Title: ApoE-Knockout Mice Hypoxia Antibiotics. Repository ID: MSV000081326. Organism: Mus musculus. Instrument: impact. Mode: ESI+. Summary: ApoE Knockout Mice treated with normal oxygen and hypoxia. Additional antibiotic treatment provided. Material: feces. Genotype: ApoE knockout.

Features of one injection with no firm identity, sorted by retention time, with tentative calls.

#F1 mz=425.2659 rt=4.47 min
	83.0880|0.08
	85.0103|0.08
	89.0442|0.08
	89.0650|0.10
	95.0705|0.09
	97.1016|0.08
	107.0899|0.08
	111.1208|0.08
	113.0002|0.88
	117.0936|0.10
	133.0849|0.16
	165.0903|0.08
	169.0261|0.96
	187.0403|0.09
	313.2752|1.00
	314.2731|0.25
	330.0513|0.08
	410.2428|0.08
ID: [M+H]+ of C20H41O7P; a weak lead is CCCCCCCCCCCCCCCC(=O)OCC(O)COP(=O)(O)OC or something close to it. Likely class: Glycerophospholipids. Confidence 0.58.
Structure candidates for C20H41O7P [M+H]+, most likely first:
  58% CCCCCCCCCCCCCCCC(=O)OCC(O)COP(=O)(O)OC
  5% CCCCCCCCCCCCCCCC(=O)OC(CO)COP(=O)(O)OC (in silico)
  37% not listed
Annotated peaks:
  97.1016: C7H13+
  113.0002: CH6O4P+
  165.0903: C10H13O2+
  169.0261: C4H10O5P+
  313.2752: C19H37O3+

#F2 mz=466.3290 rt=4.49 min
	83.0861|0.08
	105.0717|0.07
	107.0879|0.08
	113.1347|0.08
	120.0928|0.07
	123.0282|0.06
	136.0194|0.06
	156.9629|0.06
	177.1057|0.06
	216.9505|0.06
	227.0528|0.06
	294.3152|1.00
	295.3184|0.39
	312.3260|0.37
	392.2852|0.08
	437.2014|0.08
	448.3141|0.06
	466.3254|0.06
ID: Tentatively the lipid LPE O-18:1 (C23H48NO6P, [M+H]+). This scan alone may not settle the call. Confidence 0.69.
Annotated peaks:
  83.0861: C6H11+
  294.3152: C20H40N+
  312.3260: C20H42NO+
  466.3254: C23H49NO6P+ precursor

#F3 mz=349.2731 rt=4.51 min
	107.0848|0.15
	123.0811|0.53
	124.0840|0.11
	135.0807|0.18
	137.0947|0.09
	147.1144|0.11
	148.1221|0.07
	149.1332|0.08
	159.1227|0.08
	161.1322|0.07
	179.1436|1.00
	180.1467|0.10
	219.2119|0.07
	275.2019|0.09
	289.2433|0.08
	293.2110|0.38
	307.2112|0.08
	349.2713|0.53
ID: Ranked ion formulas (unconfirmed): C22H37O3+ (score 0.83, explains 58%). If C22H37O3+: peaks explained: 293.2110 C18H29O3+, 275.2019 C18H27O2+, 219.2119 C16H27+, 179.1436 C12H19O+, 161.1322 C12H17+, 149.1332 C11H17+, 135.0807 C9H11O+, 123.0811 C8H11O+, 107.0848 C8H11+. Precursor loses C4H8 to 293.2110.

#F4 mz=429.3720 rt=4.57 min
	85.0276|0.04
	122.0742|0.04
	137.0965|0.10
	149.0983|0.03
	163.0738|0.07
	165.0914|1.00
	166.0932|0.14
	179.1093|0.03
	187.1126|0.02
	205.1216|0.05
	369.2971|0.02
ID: The ion is C29H49O2+. This scan alone may not settle the call. Confidence 0.97.
Annotated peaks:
  137.0965: C9H13O+
  165.0914: C10H13O2+
  205.1216: C13H17O2+

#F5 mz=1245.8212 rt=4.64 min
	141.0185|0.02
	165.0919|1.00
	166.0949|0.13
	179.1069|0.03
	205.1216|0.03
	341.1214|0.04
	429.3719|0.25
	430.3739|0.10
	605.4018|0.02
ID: Best ion formula, uncertain: C70H117O18+. Likely class: Prenol lipids. Confidence 0.77.
Annotated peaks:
  165.0919: C10H13O2+
  341.1214: C16H21O8+
  429.3719: C29H49O2+

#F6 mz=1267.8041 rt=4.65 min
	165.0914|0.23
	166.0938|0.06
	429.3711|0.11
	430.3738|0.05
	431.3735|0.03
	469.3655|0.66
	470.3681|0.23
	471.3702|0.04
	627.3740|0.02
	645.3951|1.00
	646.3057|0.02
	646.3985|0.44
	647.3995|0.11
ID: The ion is C70H116NaO18+. Some main peaks are unassigned, so the spectrum may be mixed.

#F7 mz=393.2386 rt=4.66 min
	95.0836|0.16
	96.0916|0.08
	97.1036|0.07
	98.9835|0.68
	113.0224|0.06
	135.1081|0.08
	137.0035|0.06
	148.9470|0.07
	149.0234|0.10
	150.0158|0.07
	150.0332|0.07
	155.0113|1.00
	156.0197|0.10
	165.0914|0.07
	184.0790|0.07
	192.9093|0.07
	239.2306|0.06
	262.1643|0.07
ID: Best ion formula, uncertain: C19H38O6P+. This scan alone may not settle the call. Confidence 0.84.
Annotated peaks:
  98.9835: H4O4P+
  113.0224: C5H5O3+
  149.0234: C8H5O3+
  155.0113: C3H8O5P+
  165.0914: C10H13O2+

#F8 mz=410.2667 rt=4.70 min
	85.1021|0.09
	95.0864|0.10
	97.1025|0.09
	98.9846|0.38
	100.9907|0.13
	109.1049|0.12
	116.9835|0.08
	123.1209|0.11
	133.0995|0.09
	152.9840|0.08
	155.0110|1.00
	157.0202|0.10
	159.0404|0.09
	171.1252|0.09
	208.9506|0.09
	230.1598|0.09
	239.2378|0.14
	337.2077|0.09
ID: [M+NH4]+ of C19H37O6P; a weak lead is CPA(16:0/0:0), CCCCCCCCCCCCCCCC(=O)OCC1COP(=O)(O)O1 or something close to it. Confidence 0.57.
Structure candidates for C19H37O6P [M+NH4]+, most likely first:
  57% CPA(16:0/0:0), CCCCCCCCCCCCCCCC(=O)OCC1COP(=O)(O)O1
  43% not listed
Annotated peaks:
  85.1021: C6H13+
  95.0864: C7H11+
  98.9846: H4O4P+
  155.0110: C3H8O5P+
  239.2378: C16H31O+

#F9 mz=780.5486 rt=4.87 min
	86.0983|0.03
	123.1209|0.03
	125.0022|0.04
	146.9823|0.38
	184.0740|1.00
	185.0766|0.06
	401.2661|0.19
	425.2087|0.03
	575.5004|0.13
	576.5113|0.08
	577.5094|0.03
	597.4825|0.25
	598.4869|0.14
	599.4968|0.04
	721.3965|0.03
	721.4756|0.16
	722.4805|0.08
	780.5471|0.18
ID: Best ion formula, uncertain: C42H80NNaO8P+. Likely class: Glycerophospholipids. Confidence 0.62.
Annotated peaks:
  146.9823: C2H5NaO4P+
  721.4756: C39H71NaO8P+ (loss of C3H9N)
  780.5471: C42H80NNaO8P+ precursor

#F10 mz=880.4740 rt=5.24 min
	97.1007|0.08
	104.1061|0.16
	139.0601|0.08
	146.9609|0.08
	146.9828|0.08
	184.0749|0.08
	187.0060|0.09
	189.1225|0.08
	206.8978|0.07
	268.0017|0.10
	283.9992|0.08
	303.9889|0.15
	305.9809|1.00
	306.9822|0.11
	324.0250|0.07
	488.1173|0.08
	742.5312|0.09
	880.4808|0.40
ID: Fragments with one fitting formula: 104.1061 C5H14NO+, 97.1007 C7H13+. Often a marker: 104.1061 (choline); isomers are possible.

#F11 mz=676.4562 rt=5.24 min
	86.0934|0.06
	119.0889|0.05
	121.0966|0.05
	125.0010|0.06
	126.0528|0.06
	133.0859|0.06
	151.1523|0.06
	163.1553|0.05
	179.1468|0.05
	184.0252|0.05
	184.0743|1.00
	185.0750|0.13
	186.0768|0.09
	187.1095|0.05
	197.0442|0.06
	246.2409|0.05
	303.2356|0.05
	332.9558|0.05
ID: Ion C35H67NO9P+, likely [M+H]+ of C35H66NO9P; structure open. Likely class: Glycerophospholipids. This scan alone may not settle the call. Confidence 0.77.
Annotated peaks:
  184.0743: C5H15NO4P+
  197.0442: C9H9O5+

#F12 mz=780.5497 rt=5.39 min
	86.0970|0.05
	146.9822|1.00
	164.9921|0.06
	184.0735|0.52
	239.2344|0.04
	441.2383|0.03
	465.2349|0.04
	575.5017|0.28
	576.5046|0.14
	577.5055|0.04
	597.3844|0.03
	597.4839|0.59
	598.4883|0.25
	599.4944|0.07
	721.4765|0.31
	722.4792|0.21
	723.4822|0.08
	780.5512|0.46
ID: Tentatively the lipid PC 34:2 (C42H80NO8P, [M+Na]+). Confidence 0.60.
Annotated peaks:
  86.0970: C5H12N+
  146.9822: C2H5NaO4P+
  164.9921: C2H7NaO5P+
  721.4765: C39H71NaO8P+ (loss of C3H9N)
  780.5512: C42H80NNaO8P+ precursor

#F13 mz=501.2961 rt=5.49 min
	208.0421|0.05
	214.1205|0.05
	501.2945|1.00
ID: Best ion formula, uncertain: C24H47NaO7P+. Another ion of the same compound would help confirm this. Confidence 0.55.

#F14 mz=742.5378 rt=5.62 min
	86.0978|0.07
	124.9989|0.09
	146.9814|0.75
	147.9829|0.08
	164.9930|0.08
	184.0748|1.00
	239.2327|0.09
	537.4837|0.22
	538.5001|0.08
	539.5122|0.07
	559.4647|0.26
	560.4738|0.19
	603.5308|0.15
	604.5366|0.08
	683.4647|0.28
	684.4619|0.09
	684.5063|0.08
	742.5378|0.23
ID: Best ion formula, uncertain: C39H78NNaO8P+. Likely class: Glycerophospholipids. Confidence 0.82.
Annotated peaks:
  146.9814: C2H5NaO4P+
  164.9930: C2H7NaO5P+
  184.0748: C12H10NO+
  537.4837: C32H66NaO4+
  538.5001: C37H64NO+
  603.5308: C37H72NaO4+
  683.4647: C36H69NaO8P+ (loss of C3H9N)
  742.5378: C39H78NNaO8P+ precursor

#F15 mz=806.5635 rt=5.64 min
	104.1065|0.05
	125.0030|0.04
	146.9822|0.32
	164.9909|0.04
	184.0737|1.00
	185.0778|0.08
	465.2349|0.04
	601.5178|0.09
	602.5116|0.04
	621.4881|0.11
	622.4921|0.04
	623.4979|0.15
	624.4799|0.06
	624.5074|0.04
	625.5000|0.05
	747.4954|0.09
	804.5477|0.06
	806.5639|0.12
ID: Ion C46H81NO8P+, likely [M+H]+ of C46H80NO8P; structure open. Likely class: Glycerophospholipids. Confidence 0.89.
Annotated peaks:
  104.1065: C5H14NO+
  184.0737: C5H15NO4P+
  601.5178: C39H69O4+
  747.4954: C43H72O8P+ (loss of C3H9N)
  806.5639: C46H81NO8P+ precursor

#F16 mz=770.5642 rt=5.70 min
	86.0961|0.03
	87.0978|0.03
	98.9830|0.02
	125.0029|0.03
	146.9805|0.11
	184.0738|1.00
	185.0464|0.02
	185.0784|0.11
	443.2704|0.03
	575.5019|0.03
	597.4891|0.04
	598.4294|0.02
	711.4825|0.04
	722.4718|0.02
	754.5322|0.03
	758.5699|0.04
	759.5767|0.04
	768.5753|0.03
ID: Ion C43H81NO8P+, likely [M+H]+ of C43H80NO8P; structure open. Likely class: Glycerophospholipids. This scan alone may not settle the call. Confidence 0.75.
Annotated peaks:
  184.0738: C5H15NO4P+

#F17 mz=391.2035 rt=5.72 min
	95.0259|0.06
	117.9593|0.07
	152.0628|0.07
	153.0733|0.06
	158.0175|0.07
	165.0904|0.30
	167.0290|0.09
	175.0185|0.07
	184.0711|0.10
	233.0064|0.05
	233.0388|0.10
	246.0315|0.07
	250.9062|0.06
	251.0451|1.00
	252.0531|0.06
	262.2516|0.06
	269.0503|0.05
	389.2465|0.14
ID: The ion is C22H32O4P+.

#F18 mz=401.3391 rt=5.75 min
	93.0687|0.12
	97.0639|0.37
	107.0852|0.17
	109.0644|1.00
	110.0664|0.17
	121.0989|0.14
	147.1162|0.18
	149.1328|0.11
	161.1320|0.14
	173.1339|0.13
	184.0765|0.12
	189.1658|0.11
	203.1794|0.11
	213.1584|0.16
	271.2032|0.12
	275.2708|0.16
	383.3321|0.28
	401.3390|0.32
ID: Best ion formula, uncertain: C27H45O2+. Likely class: Steroids and steroid derivatives. Confidence 0.84.
Structure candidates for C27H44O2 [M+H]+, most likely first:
  12% 7-alpha-hydroxy-4-cholesten-3-one, CC(C)CCCC(C)C1CCC2C3C(O)CC4=CC(=O)CCC4(C)C3CCC12C
  9% CC(C)CC(O)CC(C)C1CCC2C3CCC4=CC(=O)CCC4(C)C3CCC12C
  6% CCC(CCC(C)(C)O)C1CCC2C3CCC4=CC(=O)CCC4(C)C3CCC12C
  5% 3-oxocholest-4-en-26-ol, CC(CO)CCCC(C)C1CCC2C3CCC4=CC(=O)CCC4(C)C3CCC12C
  68% not listed
Annotated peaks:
  97.0639: C6H9O+
  107.0852: C8H11+
  109.0644: C7H9O+
  147.1162: C11H15+
  149.1328: C11H17+
  161.1320: C12H17+
  203.1794: C15H23+
  383.3321: C27H43O+ (loss of H2O)
  401.3390: C27H45O2+ precursor

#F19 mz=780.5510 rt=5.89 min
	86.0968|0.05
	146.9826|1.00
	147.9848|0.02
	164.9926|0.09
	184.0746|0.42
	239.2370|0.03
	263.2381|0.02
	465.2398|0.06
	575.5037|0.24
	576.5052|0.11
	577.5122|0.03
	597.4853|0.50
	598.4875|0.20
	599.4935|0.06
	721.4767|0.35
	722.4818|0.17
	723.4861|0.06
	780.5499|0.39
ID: Tentatively the lipid PC 34:2 (C42H80NO8P, [M+Na]+). Confidence 0.61.
Annotated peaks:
  86.0968: C5H12N+
  146.9826: C2H5NaO4P+
  164.9926: C2H7NaO5P+
  465.2398: C23H39NaO6P+
  721.4767: C39H71NaO8P+ (loss of C3H9N)
  780.5499: C42H80NNaO8P+ precursor

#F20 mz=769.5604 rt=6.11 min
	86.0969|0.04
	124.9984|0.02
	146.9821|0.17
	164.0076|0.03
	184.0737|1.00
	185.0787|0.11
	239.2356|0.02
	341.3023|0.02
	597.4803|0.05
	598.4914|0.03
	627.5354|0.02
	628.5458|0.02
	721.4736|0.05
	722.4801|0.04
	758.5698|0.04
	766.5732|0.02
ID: Best ion formula, uncertain: C43H79NO8P+.

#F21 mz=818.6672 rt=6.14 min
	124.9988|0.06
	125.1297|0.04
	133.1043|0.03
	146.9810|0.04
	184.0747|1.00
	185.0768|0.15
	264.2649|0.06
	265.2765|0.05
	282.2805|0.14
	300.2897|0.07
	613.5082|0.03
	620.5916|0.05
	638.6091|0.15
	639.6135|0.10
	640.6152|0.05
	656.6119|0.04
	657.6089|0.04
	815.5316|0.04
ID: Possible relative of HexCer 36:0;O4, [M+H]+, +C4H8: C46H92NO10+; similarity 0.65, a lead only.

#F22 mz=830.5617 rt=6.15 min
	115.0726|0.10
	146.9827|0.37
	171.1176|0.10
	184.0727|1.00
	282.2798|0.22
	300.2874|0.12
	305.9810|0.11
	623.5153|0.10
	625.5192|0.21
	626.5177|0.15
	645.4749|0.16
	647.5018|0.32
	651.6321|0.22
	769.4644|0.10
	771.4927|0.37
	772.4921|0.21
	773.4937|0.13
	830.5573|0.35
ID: Best ion formula, uncertain: C46H82NNaO8P+. This scan alone may not settle the call. Confidence 0.88.
Annotated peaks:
  146.9827: C2H5NaO4P+
  171.1176: C13H15+
  282.2798: C18H36NO+
  771.4927: C43H73NaO8P+ (loss of C3H9N)
  772.4921: C42H72NNaO8P+ (loss of C4H10)
  773.4937: C42H73NNaO8P+•
  830.5573: C46H82NNaO8P+ precursor

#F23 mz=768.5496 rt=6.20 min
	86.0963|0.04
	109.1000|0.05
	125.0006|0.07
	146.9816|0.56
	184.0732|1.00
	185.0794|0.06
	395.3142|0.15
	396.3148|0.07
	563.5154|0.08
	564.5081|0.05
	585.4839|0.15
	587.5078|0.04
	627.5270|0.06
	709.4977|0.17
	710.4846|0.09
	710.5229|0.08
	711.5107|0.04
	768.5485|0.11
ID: Best ion formula, uncertain: C43H79NO8P+. Likely class: Glycerophospholipids. Confidence 0.76.
Annotated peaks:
  86.0963: C5H12N+
  125.0006: C2H6O4P+
  184.0732: C5H15NO4P+
  395.3142: C24H43O4+
  563.5154: C33H72O4P+
  768.5485: C43H79NO8P+ precursor

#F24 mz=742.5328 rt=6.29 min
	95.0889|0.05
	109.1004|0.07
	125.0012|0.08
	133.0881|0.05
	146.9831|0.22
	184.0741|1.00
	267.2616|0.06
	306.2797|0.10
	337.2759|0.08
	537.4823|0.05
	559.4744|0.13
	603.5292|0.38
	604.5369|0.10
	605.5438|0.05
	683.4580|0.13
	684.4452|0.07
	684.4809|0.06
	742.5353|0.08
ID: Ion C41H77NO8P+, likely [M+H]+ of C41H76NO8P; structure open. Likely class: Glycerophospholipids. This scan alone may not settle the call. Confidence 0.78.
Annotated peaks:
  109.1004: C8H13+
  184.0741: C5H15NO4P+
  306.2797: C20H36NO+
  742.5353: C41H77NO8P+ precursor

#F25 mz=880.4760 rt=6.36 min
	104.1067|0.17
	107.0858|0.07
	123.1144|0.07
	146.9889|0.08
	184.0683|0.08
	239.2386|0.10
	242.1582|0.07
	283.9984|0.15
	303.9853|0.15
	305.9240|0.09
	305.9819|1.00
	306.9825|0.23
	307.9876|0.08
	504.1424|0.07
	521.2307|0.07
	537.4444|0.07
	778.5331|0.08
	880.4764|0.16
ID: Fragments with one fitting formula: 107.0858 C8H11+, 104.1067 C5H14NO+. Often a marker: 104.1067 (choline); isomers are possible.
